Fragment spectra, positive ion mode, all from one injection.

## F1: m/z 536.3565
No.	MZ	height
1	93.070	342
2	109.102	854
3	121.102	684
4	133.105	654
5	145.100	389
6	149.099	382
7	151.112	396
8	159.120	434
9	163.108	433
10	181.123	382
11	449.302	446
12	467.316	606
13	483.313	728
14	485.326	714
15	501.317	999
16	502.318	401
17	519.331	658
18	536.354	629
Tentative composition C30H50NO7+. (p = 0.57). It comes off at 245 s.
Assigned peaks: 536.354 = precursor | 519.331 = C30H47O7+ (NH3 lost) | 502.318 = C29H44NO6+ (CH6O lost) | 501.317 = C30H45O6+ (H2O + NH3 lost) | 483.313 = C30H43O5+ (2 H2O + NH3 lost) | 181.123 = C11H17O2+ | 151.112 = C10H15O+ | 145.100 = C11H13+ | 109.102 = C8H13+ | 93.070 = C7H9+

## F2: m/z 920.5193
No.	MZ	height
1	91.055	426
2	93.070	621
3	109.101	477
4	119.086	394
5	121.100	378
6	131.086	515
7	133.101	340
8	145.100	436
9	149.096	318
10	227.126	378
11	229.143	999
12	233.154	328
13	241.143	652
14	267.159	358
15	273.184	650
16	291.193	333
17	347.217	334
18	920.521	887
No annotation. It comes off at 246 s.

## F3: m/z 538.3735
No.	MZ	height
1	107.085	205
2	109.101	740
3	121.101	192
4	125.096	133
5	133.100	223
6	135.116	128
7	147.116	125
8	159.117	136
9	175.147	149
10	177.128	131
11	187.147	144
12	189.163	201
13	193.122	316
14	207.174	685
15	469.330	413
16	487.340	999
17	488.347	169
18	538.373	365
Ion C30H52NO7+, likely [M+NH4]+ of C30H48O7; structure open. (p = 0.98). It comes off at 252 s.
Assigned peaks: 538.373 = precursor | 207.174 = C14H23O+ | 193.122 = C12H17O2+ | 189.163 = C14H21+ | 187.147 = C14H19+ | 177.128 = C12H17O+ | 175.147 = C13H19+ | 159.117 = C12H15+ | 147.116 = C11H15+ | 135.116 = C10H15+ | 125.096 = C8H13O+ | 109.101 = C8H13+ | 107.085 = C8H11+

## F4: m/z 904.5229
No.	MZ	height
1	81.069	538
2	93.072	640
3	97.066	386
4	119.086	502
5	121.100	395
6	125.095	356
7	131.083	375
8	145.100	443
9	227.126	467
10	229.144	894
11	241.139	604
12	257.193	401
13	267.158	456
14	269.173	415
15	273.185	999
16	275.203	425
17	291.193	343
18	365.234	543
Low-mass fragments fit 93.072 C7H9+. It comes off at 253 s.

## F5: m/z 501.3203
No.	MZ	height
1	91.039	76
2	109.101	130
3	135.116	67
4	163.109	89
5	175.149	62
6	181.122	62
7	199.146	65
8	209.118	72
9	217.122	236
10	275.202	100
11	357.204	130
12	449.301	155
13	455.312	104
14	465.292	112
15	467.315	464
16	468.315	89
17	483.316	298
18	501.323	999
Tentative composition C30H45O6+. (p = 0.59). It comes off at 255 s.
Chance of each structure for C30H44O6 [M+H]+: CC(C)(C=CCC1C(=O)OC2CC3(C)C4=CC(=O)C5C(C)(C)C(O)CCC5(C)C4CCC3(C)C21)OO 17% | not listed 83%
Assigned peaks: 501.323 = precursor | 455.312 = C29H43O4+ (CH2O2 lost) | 357.204 = C22H29O4+ | 275.202 = C18H27O2+ | 217.122 = C14H17O2+ | 209.118 = C12H17O3+ | 199.146 = C15H19+ | 181.122 = C11H17O2+ | 175.149 = C13H19+ | 135.116 = C10H15+ | 109.101 = C8H13+ | 91.039 = C3H7O3+

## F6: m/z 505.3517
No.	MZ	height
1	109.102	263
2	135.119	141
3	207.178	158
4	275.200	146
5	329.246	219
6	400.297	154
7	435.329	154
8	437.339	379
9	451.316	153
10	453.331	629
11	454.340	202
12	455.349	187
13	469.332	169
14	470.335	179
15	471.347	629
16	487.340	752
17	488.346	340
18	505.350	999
Tentative composition C30H49O6+. (p = 0.66). It comes off at 258 s.
Assigned peaks: 505.350 = precursor | 487.340 = C30H47O5+ (H2O lost) | 469.332 = C30H45O4+ (2 H2O lost) | 451.316 = C30H43O3+ (3 H2O lost) | 329.246 = C22H33O2+ | 275.200 = C18H27O2+ | 109.102 = C8H13+

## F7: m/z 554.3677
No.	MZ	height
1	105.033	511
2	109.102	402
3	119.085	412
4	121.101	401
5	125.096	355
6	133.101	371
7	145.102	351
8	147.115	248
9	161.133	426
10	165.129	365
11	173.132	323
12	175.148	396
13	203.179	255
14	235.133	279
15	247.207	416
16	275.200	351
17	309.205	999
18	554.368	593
Tentative composition C30H52NO8+. (p = 0.84). It comes off at 260 s.
Assigned peaks: 554.368 = precursor | 309.205 = C18H29O4+ | 275.200 = C18H27O2+ | 247.207 = C17H27O+ | 235.133 = C14H19O3+ | 203.179 = C15H23+ | 175.148 = C13H19+ | 173.132 = C13H17+ | 165.129 = C11H17O+ | 161.133 = C12H17+ | 147.115 = C11H15+ | 145.102 = C11H13+ | 125.096 = C8H13O+ | 119.085 = C9H11+ | 109.102 = C8H13+ | 105.033 = C7H5O+

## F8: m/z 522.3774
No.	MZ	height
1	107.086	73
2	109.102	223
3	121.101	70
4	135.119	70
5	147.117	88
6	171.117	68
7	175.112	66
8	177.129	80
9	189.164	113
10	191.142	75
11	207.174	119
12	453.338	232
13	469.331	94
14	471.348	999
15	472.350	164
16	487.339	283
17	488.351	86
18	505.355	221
Ion C30H52NO6+, likely [M+NH4]+ of C30H48O6; structure open. It comes off at 260 s.

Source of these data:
Source: Euphorbia cyparissias
MS platform: Maxis II q-TOF
Preparation in this study: Plant extracts analysed on a Maxis II q-TOF with MS2 acquisition; solvent blanks and pooled QC injections interspersed.
Study: Various plant parts
